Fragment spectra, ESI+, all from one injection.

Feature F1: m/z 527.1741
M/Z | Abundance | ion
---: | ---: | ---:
153.054 | 96 | C8H9O3+
154.061 | 32 | 
155.069 | 40 | C8H11O3+
181.049 | 999 | C9H9O4+
182.052 | 101 | 
185.080 | 235 | C9H13O4+
199.059 | 47 | C9H11O5+
325.090 | 56 | C15H17O8+
Call: Tentatively COc1cc(C(=O)OCC2OC(Oc3cc(OC)c(OC)c(OC)c3)C(O)C(O)C2O)cc(OC)c1O or a related isomer (C24H30O13, [M+H]+). Estimated probability 0.53. It comes off at 224 s.
Possible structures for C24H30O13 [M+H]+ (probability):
  COc1cc(C(=O)OCC2OC(Oc3cc(OC)c(OC)c(OC)c3)C(O)C(O)C2O)cc(OC)c1O, p=12%
  COc1cc(OC)c(OC2OC(COC(=O)c3cc(OC)c(O)c(OC)c3)C(O)C(O)C2O)c(OC)c1 (in silico), p=4%
  something else, p=84%

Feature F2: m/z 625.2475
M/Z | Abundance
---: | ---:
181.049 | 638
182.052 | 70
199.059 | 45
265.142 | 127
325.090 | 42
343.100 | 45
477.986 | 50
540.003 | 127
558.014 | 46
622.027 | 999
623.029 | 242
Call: Tentative composition C30H41O14+. Much of the strong signal is not assigned to this ion. It comes off at 227 s.

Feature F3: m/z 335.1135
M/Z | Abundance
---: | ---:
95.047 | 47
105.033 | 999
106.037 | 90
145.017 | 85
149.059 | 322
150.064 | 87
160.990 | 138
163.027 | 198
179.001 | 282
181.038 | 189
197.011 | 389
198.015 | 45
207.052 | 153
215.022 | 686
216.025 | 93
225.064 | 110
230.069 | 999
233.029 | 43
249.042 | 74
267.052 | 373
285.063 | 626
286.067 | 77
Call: Reads as metal adduct ion. Estimated probability 0.66. It comes off at 223 s.

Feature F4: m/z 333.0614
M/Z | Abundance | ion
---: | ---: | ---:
105.033 | 264 | C7H5O+
149.059 | 999 | C9H9O2+
150.062 | 92 | 
333.061 | 68 | C12H14N4NaO4S+ precursor
Call: [M+Na]+ of C12H14N4O4S, probably Sulfadimethoxine, COc1cc(NS(=O)(=O)c2ccc(N)cc2)nc(OC)n1. Another ion of the same compound would help confirm this. Estimated probability 0.74. It comes off at 232 s.

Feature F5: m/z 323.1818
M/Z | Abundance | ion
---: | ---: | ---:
81.070 | 37 | C6H9+
85.065 | 39 | C5H9O+
95.086 | 62 | C7H11+
107.048 | 65 | 
109.064 | 37 | C7H9O+
119.085 | 57 | C9H11+
121.099 | 38 | 
123.077 | 56 | C6H12NaO+
125.061 | 45 | 
135.079 | 51 | 
149.055 | 57 | 
149.095 | 40 | C10H13O+
161.096 | 43 | C11H13O+
163.077 | 36 | 
184.126 | 39 | 
215.025 | 69 | 
245.067 | 39 | 
305.173 | 70 | C16H26NaO4+
306.204 | 40 | 
321.127 | 53 | 
321.165 | 136 | 
323.180 | 999 | C16H28NaO5+ precursor
Call: C16H28NaO5+; most likely C16H28O5 as [M+Na]+. No structure assigned. A better scan would help confirm this. Estimated probability 0.88. It comes off at 246 s.

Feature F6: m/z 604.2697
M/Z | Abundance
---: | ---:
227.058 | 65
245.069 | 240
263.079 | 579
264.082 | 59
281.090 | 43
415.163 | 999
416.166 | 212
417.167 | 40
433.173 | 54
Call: Tentative composition C30H39N5NaO7+. Another ion of the same compound would help confirm this. Estimated probability 0.57. It comes off at 212 s.

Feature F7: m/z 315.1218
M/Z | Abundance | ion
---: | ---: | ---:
105.033 | 374 | C7H5O+
106.036 | 32 | 
107.049 | 157 | C7H7O+
149.059 | 999 | C9H9O2+
150.063 | 83 | 
Call: [M+H]+ of C18H18O5; best candidate, uncertain: Diethylene glycol dibenzoate, O=C(OCCOCCOC(=O)c1ccccc1)c1ccccc1. Estimated probability 0.56. It comes off at 237 s.
Possible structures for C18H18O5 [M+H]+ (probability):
  Diethylene glycol dibenzoate, O=C(OCCOCCOC(=O)c1ccccc1)c1ccccc1, p=56%
  something else, p=44%

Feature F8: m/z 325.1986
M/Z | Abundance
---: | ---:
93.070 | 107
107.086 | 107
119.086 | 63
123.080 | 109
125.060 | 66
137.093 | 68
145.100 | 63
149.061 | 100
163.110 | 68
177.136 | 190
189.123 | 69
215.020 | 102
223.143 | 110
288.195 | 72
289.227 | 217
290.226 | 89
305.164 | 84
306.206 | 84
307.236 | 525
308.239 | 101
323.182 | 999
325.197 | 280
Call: Tentative composition C18H29O5+. The call may need more than this one scan. Much of the strong signal is not assigned to this ion. It comes off at 243 s.

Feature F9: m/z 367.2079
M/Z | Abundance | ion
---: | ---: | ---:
105.033 | 40 | C7H5O+
119.086 | 39 | C9H11+
123.079 | 35 | 
167.071 | 44 | C9H11O3+
177.089 | 26 | C9H14NaO2+
233.113 | 46 | C12H18NaO3+
249.143 | 37 | 
251.077 | 30 | 
251.125 | 576 | C12H20NaO4+
252.128 | 89 | 
275.125 | 28 | 
291.155 | 43 | C15H24NaO4+
293.135 | 107 | C14H22NaO5+
294.139 | 26 | 
309.166 | 109 | 
331.193 | 38 | 
347.180 | 43 | 
349.196 | 249 | C18H30NaO5+
350.200 | 47 | 
365.136 | 177 | 
365.191 | 579 | 
367.208 | 999 | C18H32NaO6+ precursor
Call: Tentative composition C18H32NaO6+. A better scan would help confirm this. Estimated probability 0.82. It comes off at 231 s.

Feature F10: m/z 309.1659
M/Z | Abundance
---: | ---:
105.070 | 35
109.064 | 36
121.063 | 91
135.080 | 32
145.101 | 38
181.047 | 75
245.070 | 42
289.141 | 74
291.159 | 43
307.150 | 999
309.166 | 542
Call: Tentative composition C15H26NaO5+. It comes off at 215 s.

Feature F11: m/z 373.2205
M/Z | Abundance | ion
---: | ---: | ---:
83.049 | 66 | C5H7O+
95.085 | 112 | C7H11+
107.085 | 111 | C8H11+
109.065 | 82 | C7H9O+
109.101 | 781 | C8H13+
119.084 | 184 | C9H11+
121.099 | 94 | 
123.080 | 167 | C8H11O+
123.116 | 98 | C9H15+
133.100 | 205 | C10H13+
135.116 | 999 | C10H15+
136.119 | 115 | 
137.096 | 301 | C9H13O+
149.058 | 129 | C9H9O2+
149.131 | 103 | C11H17+
151.111 | 154 | C10H15O+
151.147 | 287 | C11H19+
153.127 | 98 | C10H17O+
175.147 | 446 | C13H19+
193.158 | 782 | C13H21O+
194.160 | 89 | 
211.169 | 644 | C13H23O2+
Call: C19H33O7+; most likely C19H32O7 as [M+H]+. No structure assigned. Estimated probability 0.97. It comes off at 214 s.
Possible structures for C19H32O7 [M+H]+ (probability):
  CC1=CC(=O)CC(C)(C)C1CCC(C)OC1OC(CO)C(O)C(O)C1O, p=12%
  something else, p=88%

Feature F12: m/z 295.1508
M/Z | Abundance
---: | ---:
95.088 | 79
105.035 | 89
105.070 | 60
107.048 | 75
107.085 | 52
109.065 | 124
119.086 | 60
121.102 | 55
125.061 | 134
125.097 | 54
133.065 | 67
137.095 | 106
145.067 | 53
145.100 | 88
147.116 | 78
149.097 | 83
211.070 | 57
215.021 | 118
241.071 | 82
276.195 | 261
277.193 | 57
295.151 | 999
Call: Fragments with one fitting formula: 125.097 C8H13O+, 119.086 C9H11+, 105.070 C8H9+. It comes off at 238 s.

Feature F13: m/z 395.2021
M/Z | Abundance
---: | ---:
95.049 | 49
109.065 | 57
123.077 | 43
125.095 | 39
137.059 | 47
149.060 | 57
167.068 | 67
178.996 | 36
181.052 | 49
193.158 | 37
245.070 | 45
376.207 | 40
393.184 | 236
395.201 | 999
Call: Ranked ion formulas (unconfirmed): C16H31N2O9+ (score 0.12, explains 87%). It comes off at 215 s.

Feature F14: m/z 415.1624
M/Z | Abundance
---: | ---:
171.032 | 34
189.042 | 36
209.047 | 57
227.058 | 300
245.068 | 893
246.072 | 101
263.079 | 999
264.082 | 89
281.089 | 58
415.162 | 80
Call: Tentative composition C19H27O10+. Possibly formed in the source. Much of the strong signal is not assigned to this ion. It comes off at 211 s.

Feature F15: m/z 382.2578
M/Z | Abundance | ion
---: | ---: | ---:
93.072 | 27 | 
107.048 | 23 | 
121.063 | 34 | C8H9O+
163.113 | 25 | 
167.067 | 28 | 
179.133 | 48 | 
215.020 | 23 | 
262.214 | 47 | 
290.211 | 603 | C18H28NO2+
291.214 | 120 | 
308.218 | 128 | C18H30NO3+
323.178 | 26 | 
363.206 | 30 | 
364.247 | 32 | C21H34NO4+
365.190 | 25 | 
379.208 | 28 | 
380.218 | 55 | 
382.258 | 999 | C21H36NO5+ precursor
Call: C21H36NO5+; most likely C21H35NO5 as [M+H]+. No structure assigned. Estimated probability 0.86. It comes off at 245 s.

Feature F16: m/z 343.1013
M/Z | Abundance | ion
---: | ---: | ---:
93.070 | 55 | C7H9+
105.033 | 985 | C7H5O+
106.035 | 70 | 
109.101 | 59 | C8H13+
111.082 | 42 | 
119.087 | 53 | 
135.079 | 43 | C9H11O+
137.057 | 44 | 
153.054 | 47 | C8H9O3+
155.107 | 50 | C9H15O2+
163.074 | 999 | C10H11O2+
164.079 | 101 | 
165.092 | 52 | 
177.057 | 54 | 
181.049 | 447 | C9H9O4+
186.061 | 104 | 
195.067 | 55 | 
209.117 | 44 | C12H17O3+
247.084 | 50 | 
285.064 | 43 | 
305.220 | 43 | 
341.192 | 49 | 
Call: C15H19O9+; most likely C15H20O10 as [M+H-H2O]+. No structure assigned. A better scan would help confirm this. Estimated probability 0.75. It comes off at 226 s.
Possible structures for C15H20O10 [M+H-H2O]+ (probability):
  COc1cc(C(=O)OCC2OC(O)C(O)C(O)C2O)cc(OC)c1O, p=30%
  Benzoic acid + 1O, 2MeO, O-Hex, COc1cc(C(=O)OC2OC(CO)C(O)C(O)C2O)cc(OC)c1O, p=6%
  something else, p=64%

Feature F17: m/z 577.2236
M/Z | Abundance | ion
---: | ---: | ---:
151.039 | 179 | C8H7O3+
233.116 | 68 | 
245.069 | 114 | 
261.110 | 74 | 
263.080 | 207 | 
265.139 | 325 | C13H22NaO4+
267.158 | 79 | C15H23O4+
305.134 | 127 | C15H22NaO5+
307.151 | 91 | 
337.103 | 581 | C18H18NaO5+
338.107 | 118 | 
365.132 | 197 | C20H22NaO5+
366.138 | 104 | 
387.172 | 87 | 
391.169 | 78 | C19H28NaO7+
393.186 | 109 | 
401.159 | 135 | 
415.161 | 125 | C19H27O10+
513.231 | 111 | 
541.175 | 135 | 
575.209 | 999 | 
577.223 | 691 | C27H38NaO12+ precursor
Call: C27H38NaO12+; most likely C27H38O12 as [M+Na]+. No structure assigned. Another ion of the same compound would help confirm this. Estimated probability 0.86. It comes off at 210 s.

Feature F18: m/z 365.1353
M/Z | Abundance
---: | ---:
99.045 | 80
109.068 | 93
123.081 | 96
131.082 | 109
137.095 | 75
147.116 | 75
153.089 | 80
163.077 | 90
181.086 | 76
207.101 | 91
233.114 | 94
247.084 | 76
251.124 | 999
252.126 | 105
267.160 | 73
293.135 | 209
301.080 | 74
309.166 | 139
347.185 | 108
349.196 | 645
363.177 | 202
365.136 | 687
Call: Tentative composition C20H22NaO5+. It comes off at 229 s.

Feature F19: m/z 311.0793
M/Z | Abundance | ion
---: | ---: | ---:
92.049 | 161 | C6H6N+
108.044 | 312 | C6H6NO+
127.050 | 34 | 
141.053 | 36 | 
149.059 | 76 | C9H9O2+
154.060 | 97 | C6H8N3O2+
155.068 | 81 | 
156.011 | 387 | C6H6NO2S+
156.076 | 999 | C6H10N3O2+
157.079 | 68 | 
173.058 | 58 | 
218.022 | 102 | C6H8N3O4S+
230.080 | 55 | 
245.103 | 113 | C12H13N4O2+
311.080 | 242 | C12H15N4O4S+ precursor
Call: [M+H]+ of C12H14N4O4S, probably Sulfadimethoxine, COc1cc(NS(=O)(=O)c2ccc(N)cc2)nc(OC)n1. Estimated probability 0.79. It comes off at 230 s.
Possible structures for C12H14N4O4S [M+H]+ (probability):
  Sulfadimethoxine, COc1cc(NS(=O)(=O)c2ccc(N)cc2)nc(OC)n1, p=79%
  sulphamoprine, COc1cc(OC)nc(NS(=O)(=O)c2ccc(N)cc2)n1, p=9%
  Sulfadoxine, COc1ncnc(NS(=O)(=O)c2ccc(N)cc2)c1OC, p=5%
  something else, p=7%

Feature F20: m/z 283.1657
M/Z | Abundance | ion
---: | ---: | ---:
95.047 | 54 | 
95.084 | 70 | C7H11+
105.033 | 158 | C7H5O+
107.049 | 999 | C7H7O+
107.087 | 58 | 
111.043 | 63 | C6H7O2+
121.062 | 81 | 
123.078 | 109 | 
133.064 | 109 | C9H9O+
133.102 | 86 | 
135.117 | 58 | C10H15+
147.080 | 214 | C10H11O+
161.097 | 60 | C11H13O+
171.104 | 63 | 
197.012 | 53 | 
211.076 | 138 | C14H11O2+
215.020 | 76 | 
265.139 | 79 | 
Call: Tentative composition C19H23O2+. A better scan would help confirm this. Estimated probability 0.69. It comes off at 246 s.

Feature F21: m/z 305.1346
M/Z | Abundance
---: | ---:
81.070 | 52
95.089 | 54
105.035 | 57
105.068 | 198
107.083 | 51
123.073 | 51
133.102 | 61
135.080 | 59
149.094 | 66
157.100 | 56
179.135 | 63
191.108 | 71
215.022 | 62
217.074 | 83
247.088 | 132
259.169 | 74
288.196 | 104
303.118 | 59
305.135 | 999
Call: C15H22NaO5+; most likely C15H22O5 as [M+Na]+. No structure assigned. It comes off at 231 s.

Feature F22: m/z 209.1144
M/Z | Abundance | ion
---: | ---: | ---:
77.040 | 93 | 
95.049 | 107 | C6H7O+
105.034 | 999 | C7H5O+
106.037 | 86 | 
147.042 | 44 | 
149.024 | 52 | 
149.060 | 341 | C9H9O2+
Call: Tentative composition C12H17O3+. A better scan would help confirm this. Estimated probability 0.67. It comes off at 242 s.
Possible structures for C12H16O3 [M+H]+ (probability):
  2-propoxyethyl benzoate, CCCOCCOC(=O)c1ccccc1, p=21%
  2-propan-2-yloxyethyl benzoate, CC(C)OCCOC(=O)c1ccccc1, p=6%
  something else, p=73%

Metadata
Organism: Homo sapiens
Mass spectrometer: maXis
Preparation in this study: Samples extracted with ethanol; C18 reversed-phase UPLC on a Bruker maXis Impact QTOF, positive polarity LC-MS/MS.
Material: feces
Method: C18 RP-UPLC maXis Impact positive mode
Clinical group: healthy late preterm infant
Tags: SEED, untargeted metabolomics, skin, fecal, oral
